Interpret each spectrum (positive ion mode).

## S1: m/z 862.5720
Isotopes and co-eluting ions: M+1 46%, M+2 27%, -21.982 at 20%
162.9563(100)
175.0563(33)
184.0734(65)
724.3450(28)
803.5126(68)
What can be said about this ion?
Best ion formula, uncertain: C47H86KNO8P+. tR 825 s. CE 30.
Fragment ions: m/z 162.9563 C2H5KO4P+

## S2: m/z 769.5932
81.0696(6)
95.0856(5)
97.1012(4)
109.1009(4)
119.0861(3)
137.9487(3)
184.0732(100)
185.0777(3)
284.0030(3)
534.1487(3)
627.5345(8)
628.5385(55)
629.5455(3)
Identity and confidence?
Best ion formula, uncertain: C44H83NO7P+. The spectrum may be mixed. tR 825 s. CE 30.

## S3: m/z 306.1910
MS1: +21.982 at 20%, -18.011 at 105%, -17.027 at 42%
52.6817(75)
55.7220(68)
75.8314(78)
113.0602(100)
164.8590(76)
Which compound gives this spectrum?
Best ion formula, uncertain: C14H28NO6+. This scan alone may not settle the call. Much of the strong signal is not assigned to this ion. tR 827 s. CE 30.

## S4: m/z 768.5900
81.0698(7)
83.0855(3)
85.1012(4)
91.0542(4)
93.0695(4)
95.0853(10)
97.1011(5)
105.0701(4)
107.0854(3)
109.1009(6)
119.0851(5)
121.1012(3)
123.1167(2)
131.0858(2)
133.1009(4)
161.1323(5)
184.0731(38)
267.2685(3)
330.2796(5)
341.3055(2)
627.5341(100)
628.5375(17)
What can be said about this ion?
Best ion formula, uncertain: C44H83NO7P+. The spectrum may be mixed. tR 823 s. CE 30.
Fragment ions: m/z 627.5341 C41H71O4+ | m/z 184.0731 C5H15NO4P+ | m/z 161.1323 C12H17+ | m/z 133.1009 C10H13+ | m/z 119.0851 C9H11+ | m/z 109.1009 C8H13+ | m/z 97.1011 C7H13+ | m/z 95.0853 C7H11+ | m/z 81.0698 C6H9+

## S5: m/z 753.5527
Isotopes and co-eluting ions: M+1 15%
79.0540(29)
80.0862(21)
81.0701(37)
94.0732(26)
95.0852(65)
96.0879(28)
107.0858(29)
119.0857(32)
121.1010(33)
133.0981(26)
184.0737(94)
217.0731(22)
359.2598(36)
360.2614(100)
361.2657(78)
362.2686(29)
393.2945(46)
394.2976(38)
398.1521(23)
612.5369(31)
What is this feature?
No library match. No confident formula. By mass alone: 121.1010 C9H13+, 119.0857 C9H11+, 95.0852 C7H11+, 81.0701 C6H9+, 79.0540 C6H7+. tR 826 s. CE 30.

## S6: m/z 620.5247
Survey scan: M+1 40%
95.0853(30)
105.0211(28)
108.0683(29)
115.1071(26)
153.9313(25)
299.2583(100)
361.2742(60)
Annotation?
Best ion formula, uncertain: C38H70NO5+. Likely class: Glycerolipids. Estimated probability 0.89. tR 824 s. CE 30.
Fragment ions: m/z 299.2583 C18H35O3+ | m/z 95.0853 C7H11+

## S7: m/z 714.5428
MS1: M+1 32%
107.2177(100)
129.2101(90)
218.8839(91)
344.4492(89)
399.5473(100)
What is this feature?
Best ion formula, uncertain: C40H77NO7P+. This scan alone may not settle the call. Much of the strong signal is not assigned to this ion. tR 825 s. CE 30.

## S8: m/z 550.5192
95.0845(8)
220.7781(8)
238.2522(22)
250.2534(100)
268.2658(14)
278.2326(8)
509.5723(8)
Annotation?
Best ion formula, uncertain: C35H68NO3+. Another ion of the same compound would help confirm this. Estimated probability 0.79. The spectrum may be mixed. tR 823 s. CE 30.
Fragment ions: m/z 250.2534 C17H32N+ | m/z 238.2522 C16H32N+ | m/z 95.0845 C7H11+

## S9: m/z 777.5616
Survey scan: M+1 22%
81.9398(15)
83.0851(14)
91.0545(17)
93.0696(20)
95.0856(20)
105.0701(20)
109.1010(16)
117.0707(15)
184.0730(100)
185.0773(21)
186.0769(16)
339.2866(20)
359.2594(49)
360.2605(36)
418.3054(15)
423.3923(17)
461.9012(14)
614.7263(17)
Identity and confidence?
The ion is C45H79NO7P+. Likely class: Glycerophospholipids. The selected precursor is its M+1 isotope peak. Estimated probability 0.96. tR 825 s. CE 30.

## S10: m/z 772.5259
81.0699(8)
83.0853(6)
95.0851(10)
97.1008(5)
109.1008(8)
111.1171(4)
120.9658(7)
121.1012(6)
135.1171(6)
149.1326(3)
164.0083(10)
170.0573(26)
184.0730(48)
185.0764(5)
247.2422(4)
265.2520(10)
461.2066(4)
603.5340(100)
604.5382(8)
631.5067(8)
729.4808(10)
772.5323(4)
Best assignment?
Best ion formula, uncertain: C43H76NNaO7P+. Likely class: Glycerophospholipids. This scan alone may not settle the call. Estimated probability 0.75. The spectrum may be mixed. tR 826 s. CE 30.
Fragment ions: m/z 772.5323 C43H76NNaO7P+ precursor | m/z 729.4808 C41H71NaO7P+ | m/z 603.5340 C39H71O4+ | m/z 265.2520 C18H33O+ | m/z 247.2422 C18H31+ | m/z 164.0083 C2H8NNaO4P+ | m/z 135.1171 C10H15+ | m/z 121.1012 C9H13+ | m/z 109.1008 C8H13+ | m/z 97.1008 C7H13+ | m/z 95.0851 C7H11+ | m/z 83.0853 C6H11+ | m/z 81.0699 C6H9+

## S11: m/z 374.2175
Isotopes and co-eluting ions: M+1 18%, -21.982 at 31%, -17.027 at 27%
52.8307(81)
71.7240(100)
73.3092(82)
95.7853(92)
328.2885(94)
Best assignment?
Best ion formula, uncertain: C18H32NO7+. This scan alone may not settle the call. Much of the strong signal is not assigned to this ion. tR 826 s. CE 30.

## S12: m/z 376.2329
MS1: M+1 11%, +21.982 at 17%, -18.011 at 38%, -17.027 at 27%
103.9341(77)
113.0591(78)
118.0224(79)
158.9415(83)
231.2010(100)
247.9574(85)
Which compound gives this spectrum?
Best ion formula, uncertain: C18H34NO7+. This scan alone may not settle the call. Much of the strong signal is not assigned to this ion. tR 826 s. CE 30.

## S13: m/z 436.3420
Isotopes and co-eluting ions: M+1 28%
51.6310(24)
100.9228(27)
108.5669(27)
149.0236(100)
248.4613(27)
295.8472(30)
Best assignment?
The ion is C26H46NO4+. Much of the strong signal is not assigned to this ion. tR 826 s. CE 30.

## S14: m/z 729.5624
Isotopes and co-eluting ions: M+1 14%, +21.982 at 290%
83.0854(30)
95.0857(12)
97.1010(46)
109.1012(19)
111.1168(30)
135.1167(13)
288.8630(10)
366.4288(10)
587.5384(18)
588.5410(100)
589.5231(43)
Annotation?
The ion is C41H79NO7P+. Likely class: Glycerophospholipids. The selected precursor is its M+1 isotope peak. Estimated probability 0.96. tR 823 s. CE 30.

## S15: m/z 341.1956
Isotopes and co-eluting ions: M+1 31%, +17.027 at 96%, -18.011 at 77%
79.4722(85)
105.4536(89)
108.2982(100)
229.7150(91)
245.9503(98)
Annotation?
Best ion formula, uncertain: C18H29O6+. This scan alone may not settle the call. Much of the strong signal is not assigned to this ion. tR 823 s. CE 30.

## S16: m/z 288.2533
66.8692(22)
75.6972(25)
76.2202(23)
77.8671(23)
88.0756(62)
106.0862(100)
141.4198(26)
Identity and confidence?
[M+H]+ of C16H33NO3; probably Lauryl diethanolamide, CCCCCCCCCCCC(=O)N(CCO)CCO or a near isomer. Estimated probability 0.71. The spectrum may be mixed. tR 826 s. CE 30.
Ranked candidates for C16H33NO3 [M+H]+: Lauryl diethanolamide, CCCCCCCCCCCC(=O)N(CCO)CCO 0.39 | something else 0.61
Fragment ions: m/z 106.0862 C4H12NO2+ | m/z 88.0756 C4H10NO+

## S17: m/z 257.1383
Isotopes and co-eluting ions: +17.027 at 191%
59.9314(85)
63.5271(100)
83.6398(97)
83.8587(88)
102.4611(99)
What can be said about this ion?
Best ion formula, uncertain: C13H21O5+. Another ion of the same compound would help confirm this. Much of the strong signal is not assigned to this ion. tR 826 s. CE 30.

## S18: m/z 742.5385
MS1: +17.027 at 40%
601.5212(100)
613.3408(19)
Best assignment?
The ion is C41H77NO8P+. This scan alone may not settle the call. tR 826 s. CE 30.

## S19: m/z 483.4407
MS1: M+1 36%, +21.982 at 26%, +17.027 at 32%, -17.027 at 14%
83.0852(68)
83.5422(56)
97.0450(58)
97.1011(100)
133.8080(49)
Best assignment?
Best ion formula, uncertain: C30H59O4+. This scan alone may not settle the call. Estimated probability 0.79. tR 826 s. CE 30.
Fragment ions: m/z 97.1011 C7H13+ | m/z 83.0852 C6H11+

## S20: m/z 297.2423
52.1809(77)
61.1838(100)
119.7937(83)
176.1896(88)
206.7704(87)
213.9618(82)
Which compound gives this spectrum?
Best ion formula, uncertain: C18H33O3+. Much of the strong signal is not assigned to this ion. The spectrum may be mixed. tR 823 s. CE 30.

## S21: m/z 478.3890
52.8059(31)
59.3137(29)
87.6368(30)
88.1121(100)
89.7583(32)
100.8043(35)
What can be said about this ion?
Best ion formula, uncertain: C29H52NO4+. This scan alone may not settle the call. Much of the strong signal is not assigned to this ion. The spectrum may be mixed. tR 827 s. CE 30.

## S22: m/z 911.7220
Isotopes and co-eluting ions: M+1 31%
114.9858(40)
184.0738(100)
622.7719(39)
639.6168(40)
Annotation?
A weak lead: PC 44:4, C52H96NO8P, [M+NH4]+. This scan alone may not settle the call. Estimated probability 0.65. tR 823 s. CE 30.
Fragment ions: m/z 639.6168 C43H79N2O+ | m/z 184.0738 C5H15NO4P+

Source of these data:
Species: Caenorhabditis elegans
Mass spectrometer: Thermo Orbitrap ID-X Tribrid
Genotype: wild type
Time: day 1 adult
Material: whole worms (day 1 adults)
Medium: NGM plates with OP50, 51 mM NaCl
Method: positive mode lipidomics, C18
Sample: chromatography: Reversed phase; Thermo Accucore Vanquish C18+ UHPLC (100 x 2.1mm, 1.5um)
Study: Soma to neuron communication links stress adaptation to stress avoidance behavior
